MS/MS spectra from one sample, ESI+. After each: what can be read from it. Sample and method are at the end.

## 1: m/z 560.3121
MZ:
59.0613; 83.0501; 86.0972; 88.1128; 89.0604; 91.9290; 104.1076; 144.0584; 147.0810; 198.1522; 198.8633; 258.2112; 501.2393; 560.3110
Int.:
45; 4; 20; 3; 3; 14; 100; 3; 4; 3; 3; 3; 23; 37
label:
-; C5H7O+; C5H12N+; -; -; -; C5H14NO+; -; C10H11O+; -; -; -; C23H43KO7P+ (C3H9N lost); precursor
Which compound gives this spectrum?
Likely the lipid LPC 18:1 (C26H52NO7P, [M+K]+). RT = 4.0 min

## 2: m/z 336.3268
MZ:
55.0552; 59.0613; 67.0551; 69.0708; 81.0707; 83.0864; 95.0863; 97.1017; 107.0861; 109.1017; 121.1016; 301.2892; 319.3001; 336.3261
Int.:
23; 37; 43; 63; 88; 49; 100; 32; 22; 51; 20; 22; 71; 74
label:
C4H7+; -; C5H7+; C5H9+; C6H9+; C6H11+; C7H11+; C7H13+; C8H11+; C8H13+; C9H13+; C22H37+ (H2O + NH3 lost); C22H39O+ (NH3 lost); precursor
Best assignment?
A weak lead: FA 22:2 amide, C22H41NO, [M+H]+. RT = 4.0 min

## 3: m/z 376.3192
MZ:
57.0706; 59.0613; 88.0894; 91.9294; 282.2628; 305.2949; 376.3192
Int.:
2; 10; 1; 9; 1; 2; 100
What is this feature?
Low-mass fragments fit 59.0613 C2H7N2+, 57.0706 C4H9+. No confident formula. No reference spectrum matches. RT = 4.0 min

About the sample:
Species: Homo sapiens
Mass spectrometer: Q-Exactive
Preparation in this study: Plasma lipid extraction; untargeted LC-MS lipidomics on Q-Exactive in positive ion mode.
Sample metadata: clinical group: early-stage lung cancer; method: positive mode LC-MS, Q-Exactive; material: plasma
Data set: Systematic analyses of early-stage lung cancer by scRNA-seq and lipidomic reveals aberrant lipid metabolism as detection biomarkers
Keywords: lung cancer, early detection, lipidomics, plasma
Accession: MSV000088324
